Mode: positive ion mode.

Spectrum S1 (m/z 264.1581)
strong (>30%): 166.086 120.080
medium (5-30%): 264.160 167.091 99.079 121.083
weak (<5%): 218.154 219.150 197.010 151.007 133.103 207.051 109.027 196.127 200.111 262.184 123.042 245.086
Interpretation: Tentatively Phe-C6:0, CCCCCC(=O)NC(Cc1ccccc1)C(=O)O or a related isomer (C15H21NO3, [M+H]+). A better scan would help confirm this. (p = 0.54). Retention 4.2 min.
Assigned peaks: 264.160 C15H22NO3+ (precursor); 218.154 C14H20NO+ (loss of CH2O2); 166.086 C9H12NO2+ (loss of C6H10O); 120.080 C8H10N+

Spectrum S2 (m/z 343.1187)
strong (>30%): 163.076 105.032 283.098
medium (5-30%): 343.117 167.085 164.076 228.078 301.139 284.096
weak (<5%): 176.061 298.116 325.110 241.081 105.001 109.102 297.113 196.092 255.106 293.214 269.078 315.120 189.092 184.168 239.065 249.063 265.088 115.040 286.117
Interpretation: The ion is C19H19O6+. A better scan would help confirm this. Retention 4.2 min.

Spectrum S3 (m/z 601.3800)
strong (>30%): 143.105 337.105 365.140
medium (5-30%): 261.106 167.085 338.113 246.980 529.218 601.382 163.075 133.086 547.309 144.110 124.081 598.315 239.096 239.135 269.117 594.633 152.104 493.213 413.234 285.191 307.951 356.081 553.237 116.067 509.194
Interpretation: Ion formula probably C28H57O13+. This ion alone may not settle the call. Some main peaks are unassigned, so the spectrum may be mixed. Retention 4.3 min.

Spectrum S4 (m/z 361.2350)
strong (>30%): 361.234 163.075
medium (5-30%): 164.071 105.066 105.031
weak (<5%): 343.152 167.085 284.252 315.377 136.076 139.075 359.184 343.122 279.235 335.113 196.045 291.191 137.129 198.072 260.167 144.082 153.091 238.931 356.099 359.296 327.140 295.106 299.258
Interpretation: Ion formula probably C20H34NaO4+. This ion alone may not settle the call. (p = 0.72). Retention 4.3 min.
Assigned peaks: 361.234 C20H34NaO4+ (precursor); 167.085 C13H11+; 163.075 C10H11O2+; 139.075 C8H11O2+; 105.031 C5H6NaO+

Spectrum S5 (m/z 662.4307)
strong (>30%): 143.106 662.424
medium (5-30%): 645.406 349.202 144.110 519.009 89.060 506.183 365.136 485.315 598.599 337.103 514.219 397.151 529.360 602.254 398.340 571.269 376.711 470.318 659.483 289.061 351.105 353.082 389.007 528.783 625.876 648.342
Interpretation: Small ions: 143.106 C8H15O2+, 89.060 C4H9O2+. Retention 4.3 min.

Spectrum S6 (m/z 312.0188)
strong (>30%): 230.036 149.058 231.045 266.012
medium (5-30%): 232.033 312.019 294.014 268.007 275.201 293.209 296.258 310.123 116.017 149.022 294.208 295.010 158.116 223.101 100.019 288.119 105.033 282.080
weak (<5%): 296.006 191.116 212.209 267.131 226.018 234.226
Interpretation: Tentatively 4`-Hydroxy Diclofenac, O=C(O)Cc1ccccc1Nc1c(Cl)cc(O)cc1Cl or a related isomer (C14H11Cl2NO3, [M+H]+). Retention 4.3 min.

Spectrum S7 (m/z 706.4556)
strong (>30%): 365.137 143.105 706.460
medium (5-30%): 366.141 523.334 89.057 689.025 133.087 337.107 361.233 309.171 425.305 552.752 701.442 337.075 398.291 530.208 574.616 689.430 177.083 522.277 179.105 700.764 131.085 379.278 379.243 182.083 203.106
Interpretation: Precursor loses NH3 to 689.430. Small ions: 131.085 C10H11+. Retention 4.3 min.

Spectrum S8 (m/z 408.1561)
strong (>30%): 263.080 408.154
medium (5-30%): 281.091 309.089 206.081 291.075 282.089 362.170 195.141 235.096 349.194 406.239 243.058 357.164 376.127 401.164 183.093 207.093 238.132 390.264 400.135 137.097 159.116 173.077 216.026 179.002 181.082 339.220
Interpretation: Ion formula probably C22H22N3O5+. A better scan would help confirm this. (p = 0.72). Retention 4.4 min.
Assigned peaks: 408.154 C22H22N3O5+ (precursor); 376.127 C21H18N3O4+ (loss of CH4O); 309.089 C20H11N3O+•; 291.075 C17H11N2O3+; 282.089 C17H14O4+•; 281.091 C16H13N2O3+; 263.080 C16H11N2O2+; 238.132 C15H16N3+; 235.096 C13H15O4+; 206.081 C11H12NO3+; 181.082 C5H13N2O5+; 159.116 C12H15+

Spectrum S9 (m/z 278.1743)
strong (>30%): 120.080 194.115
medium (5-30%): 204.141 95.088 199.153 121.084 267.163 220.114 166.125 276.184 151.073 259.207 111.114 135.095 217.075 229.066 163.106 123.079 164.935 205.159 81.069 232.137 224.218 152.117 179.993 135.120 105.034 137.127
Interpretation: C16H24NO3+; most likely C16H23NO3 as [M+H]+. No structure assigned. Some main peaks are unassigned, so the spectrum may be mixed. Retention 4.7 min.

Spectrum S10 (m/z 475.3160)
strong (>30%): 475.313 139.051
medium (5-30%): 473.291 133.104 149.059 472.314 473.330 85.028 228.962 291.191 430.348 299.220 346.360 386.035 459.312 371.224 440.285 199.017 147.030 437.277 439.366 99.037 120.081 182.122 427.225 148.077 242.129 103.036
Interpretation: Small ions: 120.081 C8H10N+, 85.028 C4H5O2+. Retention 5.1 min.

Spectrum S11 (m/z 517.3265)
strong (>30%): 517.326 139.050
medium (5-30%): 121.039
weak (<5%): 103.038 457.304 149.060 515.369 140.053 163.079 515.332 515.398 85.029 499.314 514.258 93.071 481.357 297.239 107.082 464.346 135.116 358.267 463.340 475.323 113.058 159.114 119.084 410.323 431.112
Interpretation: Ion formula probably C29H45N2O6+. (p = 0.83). Retention 5.5 min.
Assigned peaks: 517.326 C29H45N2O6+ (precursor); 499.314 C29H43N2O5+ (loss of H2O); 457.304 C27H41N2O4+ (loss of C2H4O2); 139.050 C6H7N2O2+; 121.039 C6H5N2O+; 103.038 C4H7O3+

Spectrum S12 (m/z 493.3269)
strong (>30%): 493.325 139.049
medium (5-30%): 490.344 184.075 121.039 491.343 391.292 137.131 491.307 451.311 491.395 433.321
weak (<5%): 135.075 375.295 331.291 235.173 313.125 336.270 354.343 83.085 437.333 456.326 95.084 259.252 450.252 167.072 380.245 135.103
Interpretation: Small ions: 139.049 C6H7N2O2+, 83.085 C6H11+. Retention 5.6 min.

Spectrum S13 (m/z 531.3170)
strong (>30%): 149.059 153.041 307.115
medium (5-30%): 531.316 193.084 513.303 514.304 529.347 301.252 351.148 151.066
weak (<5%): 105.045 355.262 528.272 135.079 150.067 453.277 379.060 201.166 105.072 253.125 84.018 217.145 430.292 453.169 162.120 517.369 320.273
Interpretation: Ranked ion formulas (unconfirmed): C28H43N4O6+ (68% of fragment height). Retention 5.7 min.

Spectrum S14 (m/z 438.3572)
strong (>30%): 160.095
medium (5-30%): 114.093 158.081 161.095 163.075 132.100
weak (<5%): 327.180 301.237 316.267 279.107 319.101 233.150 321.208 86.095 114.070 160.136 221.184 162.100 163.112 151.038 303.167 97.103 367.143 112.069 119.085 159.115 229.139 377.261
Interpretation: Ranked ion formulas (unconfirmed): C26H48NO4+ (45% of fragment height). If right, neutral C26H47NO4, [M+H]+. If C26H48NO4+: assigned ions: 163.075 C10H11O2+, 161.095 C11H13O+, 160.095 C7H14NO3+, 158.081 C7H12NO3+. Retention 5.9 min.

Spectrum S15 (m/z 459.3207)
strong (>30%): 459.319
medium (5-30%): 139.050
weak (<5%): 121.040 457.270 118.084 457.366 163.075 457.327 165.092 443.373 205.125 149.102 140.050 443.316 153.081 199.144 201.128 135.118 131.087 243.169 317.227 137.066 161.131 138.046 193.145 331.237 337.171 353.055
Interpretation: Ion formula probably C27H43N2O4+. Retention 6.0 min.

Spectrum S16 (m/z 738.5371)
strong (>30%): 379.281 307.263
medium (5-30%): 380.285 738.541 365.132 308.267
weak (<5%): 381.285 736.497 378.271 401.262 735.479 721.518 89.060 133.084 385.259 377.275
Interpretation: Ion formula probably C36H77NNaO12+. This ion alone may not settle the call. (p = 0.61). Retention 7.1 min.
Assigned peaks: 307.263 C20H35O2+

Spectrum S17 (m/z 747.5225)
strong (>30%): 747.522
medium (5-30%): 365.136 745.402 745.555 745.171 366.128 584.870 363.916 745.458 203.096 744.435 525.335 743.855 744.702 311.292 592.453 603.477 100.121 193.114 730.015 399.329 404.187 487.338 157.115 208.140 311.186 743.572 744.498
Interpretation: The ion is C38H76NaO12+. This ion alone may not settle the call. Retention 8.0 min.

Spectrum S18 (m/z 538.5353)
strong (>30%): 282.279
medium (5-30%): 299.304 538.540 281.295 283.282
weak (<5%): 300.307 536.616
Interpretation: Ion formula probably C34H69N2O2+. What was isolated is the M+1 isotope of that ion. (p = 0.70). Retention 10.5 min.

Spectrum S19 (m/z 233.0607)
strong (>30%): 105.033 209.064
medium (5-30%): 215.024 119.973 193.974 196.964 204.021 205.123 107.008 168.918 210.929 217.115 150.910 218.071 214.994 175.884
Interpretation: Ion formula probably C11H14NaO2S+. This ion alone may not settle the call. Retention 11.9 min.

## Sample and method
Source: Homo sapiens
MS platform: maXis
Material: feces
Title: Danone fermentation study
Tags: fecal, fermentation, fermented foods
